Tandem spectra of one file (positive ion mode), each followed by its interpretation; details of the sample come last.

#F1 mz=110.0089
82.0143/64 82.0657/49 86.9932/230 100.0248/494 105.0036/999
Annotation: Likely magnesium adduct ion: MgC3H4NO2+. Confidence 0.96. Observed at 47 s.

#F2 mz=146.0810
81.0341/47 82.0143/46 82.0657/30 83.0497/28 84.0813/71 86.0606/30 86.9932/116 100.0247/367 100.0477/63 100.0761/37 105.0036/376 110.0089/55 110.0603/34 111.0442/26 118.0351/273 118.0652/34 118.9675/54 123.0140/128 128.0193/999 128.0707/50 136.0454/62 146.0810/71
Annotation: Composition C6H12NO3+; not identified further. This ion alone may not settle the call. Much of the strong signal is not assigned to this ion. Observed at 48 s.

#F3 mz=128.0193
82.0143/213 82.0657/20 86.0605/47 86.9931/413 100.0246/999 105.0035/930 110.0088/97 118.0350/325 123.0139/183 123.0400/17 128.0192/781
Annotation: Likely magnesium adduct ion: MgC3H6NO3+. Confidence 0.73. Observed at 49 s.

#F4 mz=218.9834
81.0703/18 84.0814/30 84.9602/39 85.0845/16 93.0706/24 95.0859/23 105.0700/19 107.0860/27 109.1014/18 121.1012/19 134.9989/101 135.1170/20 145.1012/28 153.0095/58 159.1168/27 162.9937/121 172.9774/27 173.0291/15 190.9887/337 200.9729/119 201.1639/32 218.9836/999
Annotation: Likely calcium adduct ion: CaC8H5NO4+. This scan alone may not settle the call. Confidence 0.85. Observed at 49 s.

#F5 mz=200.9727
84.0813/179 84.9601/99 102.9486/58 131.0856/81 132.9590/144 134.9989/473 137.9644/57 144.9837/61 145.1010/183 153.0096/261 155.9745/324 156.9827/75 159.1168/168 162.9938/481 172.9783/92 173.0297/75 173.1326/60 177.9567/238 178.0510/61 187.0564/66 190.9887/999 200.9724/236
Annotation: Likely calcium adduct ion: CaC8H3NO3+. This scan alone may not settle the call. Confidence 0.91. Observed at 50 s.

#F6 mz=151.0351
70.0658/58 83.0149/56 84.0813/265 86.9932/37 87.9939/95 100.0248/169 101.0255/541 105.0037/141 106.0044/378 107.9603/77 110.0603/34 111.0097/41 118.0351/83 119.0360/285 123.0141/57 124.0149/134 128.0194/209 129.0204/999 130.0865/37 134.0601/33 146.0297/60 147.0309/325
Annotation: Likely magnesium adduct ion: MgC5H7N2O2+. This scan alone may not settle the call. Confidence 0.77. Observed at 50 s.

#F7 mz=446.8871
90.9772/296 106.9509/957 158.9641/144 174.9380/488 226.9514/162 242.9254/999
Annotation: Likely inorganic or metal-containing ion. Confidence 0.80. Observed at 55 s.

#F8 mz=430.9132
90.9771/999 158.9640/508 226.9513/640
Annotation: Likely salt cluster ion: C6H6O12Na7+. Confidence 0.84. Observed at 56 s.

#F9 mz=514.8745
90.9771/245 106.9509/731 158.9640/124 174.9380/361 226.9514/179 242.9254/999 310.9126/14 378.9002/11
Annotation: Likely inorganic or metal-containing ion. Confidence 0.80. Observed at 56 s.

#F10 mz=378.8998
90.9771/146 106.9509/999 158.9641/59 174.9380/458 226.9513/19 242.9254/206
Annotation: Likely inorganic or metal-containing ion. Confidence 0.80. Observed at 56 s.

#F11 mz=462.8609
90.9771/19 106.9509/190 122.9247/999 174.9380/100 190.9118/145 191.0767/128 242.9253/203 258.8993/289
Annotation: Likely inorganic or metal-containing ion. Confidence 0.80. Observed at 56 s.

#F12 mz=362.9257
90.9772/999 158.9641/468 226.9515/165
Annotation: Likely inorganic or metal-containing ion. Confidence 0.80. Observed at 58 s.

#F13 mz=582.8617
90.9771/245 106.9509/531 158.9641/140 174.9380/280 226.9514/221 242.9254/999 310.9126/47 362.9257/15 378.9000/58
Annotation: Likely inorganic or metal-containing ion. Confidence 0.80. Observed at 58 s.

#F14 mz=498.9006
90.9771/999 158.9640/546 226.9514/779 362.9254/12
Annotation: Likely salt cluster ion: C7H3O10F6Na6+. Confidence 0.96. Observed at 58 s.

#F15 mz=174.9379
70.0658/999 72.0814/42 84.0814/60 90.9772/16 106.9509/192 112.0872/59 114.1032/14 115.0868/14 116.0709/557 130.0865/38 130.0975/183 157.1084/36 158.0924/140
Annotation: Likely salt cluster ion: C2H2O4Na2K+. This scan alone may not settle the call. Confidence 0.89. Observed at 59 s.

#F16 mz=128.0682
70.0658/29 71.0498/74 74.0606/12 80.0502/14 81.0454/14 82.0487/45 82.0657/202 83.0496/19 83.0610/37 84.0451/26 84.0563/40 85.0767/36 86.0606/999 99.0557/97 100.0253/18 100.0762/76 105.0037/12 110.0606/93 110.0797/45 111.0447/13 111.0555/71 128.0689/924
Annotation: Fragments with one fitting formula: 99.0557 C4H7N2O+, 86.0606 C4H8NO+. No formula scored well. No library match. Observed at 67 s.

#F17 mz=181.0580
87.0446/8 95.0609/289[C5H7N2+ (CH3NaO3 lost)] 97.0765/177[C5H9N2+ (CHNaO3 lost)] 119.0582/147[C5H8N2Na+ (CH2O3 lost)] 121.0767/6 122.0215/9 136.0870/147 137.0688/13[C5H10N2NaO+ (CO2 lost)] 139.0984/7 140.0683/8 153.1135/169 163.0474/10 164.0816/6 181.0584/999[C6H10N2NaO3+ precursor]
Annotation: Tentatively 5-hydroxyectoine, CC1=NC(C(=O)O)C(O)CN1 (C6H10N2O3, [M+Na]+). This ion alone may not settle the call. Confidence 0.69. Observed at 69 s.

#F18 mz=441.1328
70.0658/13 72.0451/14 72.0814/13 84.0449/14 86.0969/37 87.1003/17 88.0762/20 98.0605/12 123.0112/19 126.0551/50[C6H8NO2+] 128.0707/17 144.0655/49[C6H10NO3+] 144.9930/90[C3H6NaO3S+] 146.9884/57 210.0794/632[C7H16NO4S+] 211.0826/78 216.0864/45[C9H14NO5+] 232.0613/999 233.0645/143 233.1119/13 234.0568/795 234.0971/145[C9H16NO6+]
Annotation: Best ion formula, uncertain: C14H30N2NaO8S2+. Class: Oxazinanes. Confidence 0.86. Observed at 76 s.

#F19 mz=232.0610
70.0658/262[C4H8N+] 72.0451/429[C3H6NO+] 72.0815/229[C4H10N+] 73.0848/114 84.0450/397[C4H6NO+] 86.0970/516[C5H12N+] 87.1003/476 96.0448/251[C5H6NO+] 97.0289/189[C5H5O2+] 98.0605/338[C5H8NO+] 114.0554/145[C5H8NO2+] 126.0551/999[C6H8NO2+] 128.0707/218[C6H10NO2+] 129.0742/235 144.0656/841[C6H10NO3+ (CH5NaOS lost)] 146.9885/939 170.0810/110 188.0920/148 188.1284/120 216.0867/698 216.1211/153 217.1195/106
Annotation: [M+Na]+ of C7H15NO4S, probably 3[N-Morpholino]propane sulfonic acid, O=S(=O)(O)CCCN1CCOCC1. This scan alone may not settle the call. Confidence 0.85. Observed at 77 s.
Ranked candidates for C7H15NO4S [M+Na]+: 3[N-Morpholino]propane sulfonic acid, O=S(=O)(O)CCCN1CCOCC1 0.85; something else 0.15

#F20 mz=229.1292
70.0658/464[C4H8N+] 82.0657/49[C5H8N+] 84.0813/246[C5H10N+] 99.0921/18 100.0761/144[C5H10NO+] 112.0872/131[C5H10N3+] 113.0713/27[C5H9N2O+] 114.0553/34[C5H8NO2+] 126.0917/22[C7H12NO+] 127.0867/82[C6H11N2O+] 128.0708/400[C6H10NO2+] 142.0864/16 143.1288/23[C6H15N4+ (C3H2O3 lost)] 158.0924/66[C6H12N3O2+ (C3H5NO lost)] 169.0971/48[C8H13N2O2+ (CH4N2O lost)] 170.0809/172[C8H12NO3+ (CH5N3 lost)] 170.0928/142[C7H12N3O2+ (C2H5NO lost)] 184.1081/64[C8H14N3O2+ (CH3NO lost)] 201.0984/28[C7H13N4O3+ (C2H4 lost)] 211.1193/28[C9H15N4O2+ (H2O lost)] 212.1030/376[C9H14N3O3+ (NH3 lost)] 229.1296/999[C9H17N4O3+ precursor]
Annotation: Likely formula C9H16N4O3 ([M+H]+, ion C9H17N4O3+). Confidence 0.77. Observed at 78 s.

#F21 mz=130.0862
70.0658/999[C4H8N+ (C2H4O2 lost)] 71.0498/871[C4H7O+ (C2H5NO lost)] 74.0243/20 84.0449/546[C4H6NO+ (C2H6O lost)] 84.0813/578[C5H10N+ (CH2O2 lost)] 85.0289/20 88.0399/18 88.0762/72[C4H10NO+ (C2H2O lost)] 98.0717/81 100.0760/539[C5H10NO+ (CH2O lost)] 102.0553/14 112.0759/86[C6H10NO+ (H2O lost)] 130.0863/761[C6H12NO2+ precursor]
Annotation: Tentatively 4-Acetamidobutanal, CC(=O)NCCCC=O (C6H11NO2, [M+H]+). Confidence 0.52. Observed at 87 s.
Ranked candidates for C6H11NO2 [M+H]+: 4-Acetamidobutanal, CC(=O)NCCCC=O 0.52; something else 0.48

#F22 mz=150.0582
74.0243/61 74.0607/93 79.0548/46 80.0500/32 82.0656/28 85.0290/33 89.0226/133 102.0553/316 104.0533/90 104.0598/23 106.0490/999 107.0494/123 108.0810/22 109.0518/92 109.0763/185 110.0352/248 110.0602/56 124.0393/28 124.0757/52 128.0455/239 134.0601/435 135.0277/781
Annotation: Best ion formula, uncertain: C5H12NO2S+. Much of the strong signal is not assigned to this ion. Observed at 94 s.

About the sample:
Sample origin: Streptomyces clavuligerus
Mass spectrometer: Q Exactive
Extract: methanol
Genotype: nocE overexpression
Dataset: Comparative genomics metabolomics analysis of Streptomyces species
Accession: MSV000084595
